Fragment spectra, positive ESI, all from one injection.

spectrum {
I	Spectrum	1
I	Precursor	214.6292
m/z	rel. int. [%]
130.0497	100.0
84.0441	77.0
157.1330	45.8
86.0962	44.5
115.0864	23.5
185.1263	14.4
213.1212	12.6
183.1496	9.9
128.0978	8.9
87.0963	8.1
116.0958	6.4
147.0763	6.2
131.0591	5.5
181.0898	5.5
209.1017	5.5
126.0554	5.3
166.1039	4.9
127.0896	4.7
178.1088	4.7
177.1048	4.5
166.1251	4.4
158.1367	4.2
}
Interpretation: No confident match or formula. Retention 1.0 min.

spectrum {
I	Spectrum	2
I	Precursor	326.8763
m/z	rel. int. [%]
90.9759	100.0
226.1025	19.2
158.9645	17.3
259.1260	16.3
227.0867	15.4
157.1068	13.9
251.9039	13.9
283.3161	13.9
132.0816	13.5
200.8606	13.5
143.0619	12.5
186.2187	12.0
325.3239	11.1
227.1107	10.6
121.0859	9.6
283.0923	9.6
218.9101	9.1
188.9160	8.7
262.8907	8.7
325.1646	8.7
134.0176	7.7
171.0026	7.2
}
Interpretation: Low-mass fragments fit 121.0859 C5H13O3+. Retention 9.9 min.

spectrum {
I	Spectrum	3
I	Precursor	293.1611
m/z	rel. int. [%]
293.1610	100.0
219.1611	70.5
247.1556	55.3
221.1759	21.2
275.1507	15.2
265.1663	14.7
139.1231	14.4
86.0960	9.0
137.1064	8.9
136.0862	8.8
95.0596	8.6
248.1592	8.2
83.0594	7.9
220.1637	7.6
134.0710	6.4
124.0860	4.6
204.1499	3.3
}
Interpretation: Composition C14H21N4O3+; not identified further. Confidence 0.99. Retention 1.0 min.
Annotated peaks: m/z 83.0594 C4H7N2+; m/z 86.0960 C5H12N+; m/z 95.0596 C5H7N2+; m/z 124.0860 C6H10N3+; m/z 134.0710 C7H8N3+; m/z 136.0862 C7H10N3+; m/z 137.1064 C8H13N2+; m/z 139.1231 C8H15N2+; m/z 204.1499 C12H18N3+ (C2H3NO3 lost); m/z 221.1759 C12H21N4+ (C2O3 lost); m/z 247.1556 C13H19N4O+ (CH2O2 lost); m/z 265.1663 C13H21N4O2+ (CO lost); m/z 275.1507 C14H19N4O2+ (H2O lost); m/z 293.1610 C14H21N4O3+ (precursor)
Ranked candidates for C14H20N4O3 [M+H]+: CC(C)CC1NC=CN(C(Cc2cnc[nH]2)C(=O)O)C1=O (in silico): 10%; something else: 90%

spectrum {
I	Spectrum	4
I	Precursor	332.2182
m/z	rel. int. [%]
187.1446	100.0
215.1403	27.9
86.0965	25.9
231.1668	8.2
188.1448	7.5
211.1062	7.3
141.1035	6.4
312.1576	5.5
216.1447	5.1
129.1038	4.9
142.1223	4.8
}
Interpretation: Likely formula C15H29N3O5 ([M+H]+, ion C15H30N3O5+). A better scan would help confirm this. Confidence 0.91. Retention 1.9 min.
Annotated peaks: m/z 86.0965 C5H12N+; m/z 142.1223 C8H16NO+; m/z 187.1446 C9H19N2O2+; m/z 215.1403 C13H17N3+•
Ranked candidates for C15H29N3O5 [M+H]+: Thr-Leu-Val, CC(C)CC(NC(=O)C(N)C(C)O)C(=O)NC(C(=O)O)C(C)C: 15%; Thr-Ile-Val, CCC(C)C(NC(=O)C(N)C(C)O)C(=O)NC(C(=O)O)C(C)C: 10%; something else: 75%

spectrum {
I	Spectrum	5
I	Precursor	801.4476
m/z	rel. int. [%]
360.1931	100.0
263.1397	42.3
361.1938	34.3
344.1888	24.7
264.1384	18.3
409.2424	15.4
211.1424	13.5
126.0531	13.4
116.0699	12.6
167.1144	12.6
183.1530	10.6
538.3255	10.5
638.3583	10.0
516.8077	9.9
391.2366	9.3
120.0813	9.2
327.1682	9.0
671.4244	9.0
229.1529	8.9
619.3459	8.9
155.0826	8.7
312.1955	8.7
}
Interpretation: Low-mass fragments fit 120.0813 C8H10N+, 116.0699 C5H10NO2+. Retention 3.1 min.

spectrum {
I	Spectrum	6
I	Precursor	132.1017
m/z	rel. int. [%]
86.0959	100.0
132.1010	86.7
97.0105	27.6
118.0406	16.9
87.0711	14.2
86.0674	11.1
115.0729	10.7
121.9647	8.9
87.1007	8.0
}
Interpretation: Likely formula C6H13NO2 ([M+H]+, ion C6H14NO2+). A better scan would help confirm this. Confidence 0.83. Retention 8.5 min.
Annotated peaks: m/z 86.0959 C5H12N+ (CH2O2 lost); m/z 132.1010 C6H14NO2+ (precursor)
Ranked candidates for C6H13NO2 [M+H]+: Leucine, CC(C)CC(N)C(=O)O: 24%; something else: 76%

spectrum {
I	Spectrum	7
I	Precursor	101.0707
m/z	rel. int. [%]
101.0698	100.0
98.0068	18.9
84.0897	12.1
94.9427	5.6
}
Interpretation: Ion formula probably C4H9N2O+. Retention 8.3 min.

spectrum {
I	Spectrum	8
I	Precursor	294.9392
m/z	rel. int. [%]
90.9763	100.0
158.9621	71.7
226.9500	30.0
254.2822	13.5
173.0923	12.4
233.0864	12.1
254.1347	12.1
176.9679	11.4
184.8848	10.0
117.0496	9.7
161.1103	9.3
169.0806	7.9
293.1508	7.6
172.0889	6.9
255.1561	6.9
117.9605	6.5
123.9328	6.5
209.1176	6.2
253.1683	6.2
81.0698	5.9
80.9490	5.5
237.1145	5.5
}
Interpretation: Likely inorganic or metal-containing ion. Confidence 0.80. Retention 10.0 min.

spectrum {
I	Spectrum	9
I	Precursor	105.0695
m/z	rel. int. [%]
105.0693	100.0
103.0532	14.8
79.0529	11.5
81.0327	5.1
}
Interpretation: Composition C8H9+; not identified further. A better scan would help confirm this. Retention 7.0 min.

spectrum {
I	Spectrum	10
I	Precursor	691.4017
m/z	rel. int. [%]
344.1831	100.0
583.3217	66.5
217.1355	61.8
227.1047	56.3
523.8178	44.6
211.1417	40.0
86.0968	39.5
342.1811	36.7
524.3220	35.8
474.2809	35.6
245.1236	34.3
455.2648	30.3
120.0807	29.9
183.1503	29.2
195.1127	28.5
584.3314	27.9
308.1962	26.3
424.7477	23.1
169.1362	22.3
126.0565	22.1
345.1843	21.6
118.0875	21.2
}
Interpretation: Low-mass fragments fit 120.0807 C8H10N+, 86.0968 C5H12N+. Often a marker: 120.0807 (phenylalanine immonium), 86.0968 (leucine or isoleucine immonium); isomers are possible. Retention 3.0 min.

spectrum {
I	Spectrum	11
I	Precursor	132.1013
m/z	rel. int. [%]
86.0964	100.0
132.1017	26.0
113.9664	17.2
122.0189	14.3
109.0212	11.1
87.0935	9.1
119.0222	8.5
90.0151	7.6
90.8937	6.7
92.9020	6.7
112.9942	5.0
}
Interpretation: Likely formula C6H13NO2 ([M+H]+, ion C6H14NO2+). A better scan would help confirm this. Confidence 0.88. Retention 12.8 min.
Annotated peaks: m/z 86.0964 C5H12N+ (CH2O2 lost); m/z 132.1017 C6H14NO2+ (precursor)
Ranked candidates for C6H13NO2 [M+H]+: Isoleucine, CCC(C)C(N)C(=O)O: 15%; Leucine, CC(C)CC(N)C(=O)O: 4%; something else: 81%

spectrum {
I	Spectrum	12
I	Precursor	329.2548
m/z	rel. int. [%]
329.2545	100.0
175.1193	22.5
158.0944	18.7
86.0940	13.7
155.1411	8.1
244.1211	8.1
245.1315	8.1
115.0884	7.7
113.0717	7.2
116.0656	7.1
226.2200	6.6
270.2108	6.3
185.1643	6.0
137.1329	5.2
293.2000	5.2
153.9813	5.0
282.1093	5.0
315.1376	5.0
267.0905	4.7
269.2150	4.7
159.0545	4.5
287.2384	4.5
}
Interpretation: Likely formula C16H32N4O3 ([M+H]+, ion C16H33N4O3+). Retention 3.1 min.

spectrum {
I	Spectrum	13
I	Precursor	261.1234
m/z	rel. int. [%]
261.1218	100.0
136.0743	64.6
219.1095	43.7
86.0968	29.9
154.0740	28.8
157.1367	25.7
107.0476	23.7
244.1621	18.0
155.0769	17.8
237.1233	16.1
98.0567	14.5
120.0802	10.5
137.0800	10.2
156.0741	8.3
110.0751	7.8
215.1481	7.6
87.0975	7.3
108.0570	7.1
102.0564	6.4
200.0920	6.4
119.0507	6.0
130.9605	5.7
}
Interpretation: Ion formula probably C14H17N2O3+. A better scan would help confirm this. Retention 1.7 min.

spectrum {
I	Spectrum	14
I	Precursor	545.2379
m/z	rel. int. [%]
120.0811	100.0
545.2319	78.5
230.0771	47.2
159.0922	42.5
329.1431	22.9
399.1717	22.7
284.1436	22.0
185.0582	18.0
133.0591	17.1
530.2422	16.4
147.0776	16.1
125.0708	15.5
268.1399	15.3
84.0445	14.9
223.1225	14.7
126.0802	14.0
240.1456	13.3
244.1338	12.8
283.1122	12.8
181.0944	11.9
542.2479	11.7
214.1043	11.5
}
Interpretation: Ion formula probably C25H33N6O8+. A better scan would help confirm this. Confidence 0.78. Retention 1.5 min.
Annotated peaks: m/z 84.0445 C4H6NO+; m/z 120.0811 C8H10N+; m/z 125.0708 C6H9N2O+; m/z 159.0922 C10H11N2+; m/z 214.1043 C5H16N3O6+; m/z 223.1225 C15H15N2+; m/z 230.0771 C8H12N3O5+; m/z 240.1456 C10H18N5O2+; m/z 244.1338 C15H18NO2+; m/z 399.1717 C16H25N5O7+•; m/z 545.2319 C25H33N6O8+ (precursor)

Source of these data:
Organism or sample type: Escherichia coli
Instrument: maXis 4G
Preparation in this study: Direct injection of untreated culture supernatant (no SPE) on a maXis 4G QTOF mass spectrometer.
Method: direct injection, maXis 4G
Material: culture supernatant
Extract: untreated, no SPE
Setting: American Gut bloom isolates
Project: AMG Bloom Attack untreated supernatant
Repository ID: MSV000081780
